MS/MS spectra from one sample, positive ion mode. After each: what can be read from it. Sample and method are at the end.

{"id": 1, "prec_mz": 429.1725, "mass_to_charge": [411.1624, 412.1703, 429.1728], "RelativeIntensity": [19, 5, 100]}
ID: Tentative composition C18H30NaO10+. Another ion of the same compound would help confirm this. RT 2.8 min.
Annotated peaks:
  429.1728 C18H30NaO10+ precursor
  412.1703 C18H29NaO9+•
  411.1624 C18H28NaO9+ loss of H2O

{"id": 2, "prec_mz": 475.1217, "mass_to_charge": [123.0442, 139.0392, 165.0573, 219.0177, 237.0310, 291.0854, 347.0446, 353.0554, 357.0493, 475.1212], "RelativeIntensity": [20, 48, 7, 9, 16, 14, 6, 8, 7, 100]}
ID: [M+Na]+ of C21H24O11; a weak lead is Catechin 7-O-glucopyranoside, OCC1OC(Oc2cc(O)c3c(c2)OC(c2ccc(O)c(O)c2)C(O)C3)C(O)C(O)C1O or something close to it. This scan alone may not settle the call. RT 0.9 min.
Annotated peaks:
  475.1212 C21H24NaO11+ precursor
  139.0392 C7H7O3+
  123.0442 C7H7O2+
Structure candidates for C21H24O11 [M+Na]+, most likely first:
  Catechin 7-O-glucopyranoside, OCC1OC(Oc2cc(O)c3c(c2)OC(c2ccc(O)c(O)c2)C(O)C3)C(O)C(O)C1O 25%
  Catechin-5-O-glucoside, OCC1OC(Oc2cc(O)cc3c2CC(O)C(c2ccc(O)c(O)c2)O3)C(O)C(O)C1O 11%
  Catechin 3-O-glucose, OCC1OC(OC2Cc3c(O)cc(O)cc3OC2c2ccc(O)c(O)c2)C(O)C(O)C1O 6%
  something else 58%

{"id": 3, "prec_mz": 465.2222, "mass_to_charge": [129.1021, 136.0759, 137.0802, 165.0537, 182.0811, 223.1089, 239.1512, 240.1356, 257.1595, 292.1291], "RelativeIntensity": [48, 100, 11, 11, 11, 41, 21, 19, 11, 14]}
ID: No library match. No formula scored well. Fragments with one fitting formula: 136.0759 C8H10NO+, 129.1021 C6H13N2O+. Possible markers: 136.0759 (tyrosine immonium). RT 3.1 min.

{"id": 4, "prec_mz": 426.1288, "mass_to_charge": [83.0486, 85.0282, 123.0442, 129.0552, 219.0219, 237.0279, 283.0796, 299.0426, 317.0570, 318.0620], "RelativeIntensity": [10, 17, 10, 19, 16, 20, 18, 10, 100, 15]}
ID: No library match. No formula scored well. Fragments with one fitting formula: 129.0552 C6H9O3+, 123.0442 C7H7O2+, 85.0282 C4H5O2+. RT 1.5 min.

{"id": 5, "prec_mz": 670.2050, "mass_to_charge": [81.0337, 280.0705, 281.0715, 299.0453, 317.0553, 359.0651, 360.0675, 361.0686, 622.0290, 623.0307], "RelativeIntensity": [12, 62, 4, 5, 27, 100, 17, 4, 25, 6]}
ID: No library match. Candidate ion formulas, none certain: C35H32N3O11+ 0.09. Fragments with one fitting formula: 81.0337 C5H5O+. RT 0.7 min.

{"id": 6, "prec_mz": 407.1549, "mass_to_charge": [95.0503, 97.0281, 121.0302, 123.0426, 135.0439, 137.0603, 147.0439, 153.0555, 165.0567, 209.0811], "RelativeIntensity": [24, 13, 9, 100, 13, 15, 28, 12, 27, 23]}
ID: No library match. No formula scored well. Fragments with one fitting formula: 137.0603 C8H9O2+. RT 1.5 min.

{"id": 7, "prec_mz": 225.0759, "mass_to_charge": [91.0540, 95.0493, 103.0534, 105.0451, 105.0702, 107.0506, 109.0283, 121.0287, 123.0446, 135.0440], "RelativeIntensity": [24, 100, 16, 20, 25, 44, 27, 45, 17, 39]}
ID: Ion C11H13O5+, likely [M+H]+ of C11H12O5; structure open. RT 0.7 min.
Annotated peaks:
  135.0440 C8H7O2+ loss of C3H6O3
  123.0446 C7H7O2+ loss of C4H6O3
  121.0287 C7H5O2+ loss of C4H8O3
  109.0283 C6H5O2+ loss of C5H8O3
  105.0702 C8H9+ loss of C3H4O5
  103.0534 C8H7+ loss of C3H6O5
  95.0493 C6H7O+ loss of C5H6O4
  91.0540 C7H7+ loss of C4H6O5

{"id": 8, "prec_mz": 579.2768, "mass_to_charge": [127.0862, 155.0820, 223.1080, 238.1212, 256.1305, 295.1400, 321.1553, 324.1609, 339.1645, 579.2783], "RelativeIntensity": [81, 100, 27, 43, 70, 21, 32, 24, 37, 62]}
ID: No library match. No formula scored well. Fragments with one fitting formula: 155.0820 C7H11N2O2+. RT 3.2 min.

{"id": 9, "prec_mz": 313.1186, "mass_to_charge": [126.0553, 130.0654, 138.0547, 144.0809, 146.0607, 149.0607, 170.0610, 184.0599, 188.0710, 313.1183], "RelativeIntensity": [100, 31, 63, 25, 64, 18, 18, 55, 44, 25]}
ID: Tentatively Calipyridone C, Cc1cc(O)cc(=O)n1C(Cc1c[nH]c2ccccc12)C(=O)O (C17H16N2O4, [M+H]+). RT 3.5 min.
Annotated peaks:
  313.1183 C17H17N2O4+ precursor
  188.0710 C11H10NO2+ loss of C6H7NO2
  184.0599 C8H10NO4+ loss of C9H7N
  170.0610 C11H8NO+ loss of C6H9NO3
  149.0607 C9H9O2+ loss of C8H8N2O2
  146.0607 C9H8NO+ loss of C8H9NO3
  144.0809 C10H10N+ loss of C7H7NO4
  138.0547 C7H8NO2+ loss of C10H9NO2
  130.0654 C9H8N+ loss of C8H9NO4
  126.0553 C6H8NO2+ loss of C11H9NO2
Structure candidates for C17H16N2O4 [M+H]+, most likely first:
  Calipyridone C, Cc1cc(O)cc(=O)n1C(Cc1c[nH]c2ccccc12)C(=O)O 52%
  something else 48%

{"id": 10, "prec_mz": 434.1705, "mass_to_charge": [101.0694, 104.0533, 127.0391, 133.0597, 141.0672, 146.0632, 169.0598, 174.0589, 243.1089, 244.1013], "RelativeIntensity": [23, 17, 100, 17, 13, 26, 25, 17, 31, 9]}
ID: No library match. No formula scored well. Fragments with one fitting formula: 127.0391 C6H7O3+. RT 0.9 min.

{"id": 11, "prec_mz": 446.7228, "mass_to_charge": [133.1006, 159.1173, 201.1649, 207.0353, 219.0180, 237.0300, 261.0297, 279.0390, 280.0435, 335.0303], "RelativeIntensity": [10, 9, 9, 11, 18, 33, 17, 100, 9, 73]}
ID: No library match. No formula scored well. Fragments with one fitting formula: 159.1173 C12H15+, 133.1006 C10H13+. RT 5.0 min.

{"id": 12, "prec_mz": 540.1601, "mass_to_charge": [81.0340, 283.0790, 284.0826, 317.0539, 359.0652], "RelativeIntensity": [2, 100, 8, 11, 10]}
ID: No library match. Candidate ion formulas, none certain: C24H27N3NaO10+ 0.39. RT 0.7 min.

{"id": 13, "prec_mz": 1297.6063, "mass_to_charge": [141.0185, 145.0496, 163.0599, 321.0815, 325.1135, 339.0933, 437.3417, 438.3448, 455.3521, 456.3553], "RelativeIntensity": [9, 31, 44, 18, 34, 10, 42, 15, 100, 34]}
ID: [M+H]+ of C60H96O30; a weak lead is Ladyginoside D, CC1(C)CCC2(C(=O)OC3OC(COC4OC(CO)C(OC5OC(CO)C(O)C(O)C5O)C(O)C4O)C(O)C(O)C3O)CCC3(C)C(=CCC4C5(C)CCC(OC6OC(C(=O)O)C(OC7OC(CO)C(O)C(O)C7O)C(O)C6O)C(C)(CO)C5CCC43C)C2C1 or something close to it. RT 4.9 min.
Annotated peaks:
  455.3521 C30H47O3+
  437.3417 C30H45O2+
  339.0933 C12H19O11+
  325.1135 C12H21O10+
  321.0815 C12H17O10+
  163.0599 C6H11O5+
  145.0496 C6H9O4+
  141.0185 C6H5O4+

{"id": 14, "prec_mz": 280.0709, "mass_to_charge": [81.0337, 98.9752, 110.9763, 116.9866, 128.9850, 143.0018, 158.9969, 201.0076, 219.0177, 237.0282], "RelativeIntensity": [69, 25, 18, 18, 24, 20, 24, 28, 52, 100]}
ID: Reads as metal adduct ion. RT 0.6 min.

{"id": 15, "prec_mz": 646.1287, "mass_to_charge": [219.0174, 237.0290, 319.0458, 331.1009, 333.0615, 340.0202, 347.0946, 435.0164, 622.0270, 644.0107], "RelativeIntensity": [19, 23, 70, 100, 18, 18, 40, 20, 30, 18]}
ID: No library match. No formula scored well. RT 3.6 min.

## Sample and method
Source given for the study: food metagenome
Instrument: maXis
Preparation in this study: Ethanol extraction of food and beverage samples; C18 reversed-phase UHPLC; Bruker maXis Impact Q-TOF; positive polarity LC-MS/MS with ramped collision energies.
Run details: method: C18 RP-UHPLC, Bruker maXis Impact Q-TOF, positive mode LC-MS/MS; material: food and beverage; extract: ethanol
Project: Global Foodomics dataset 3500
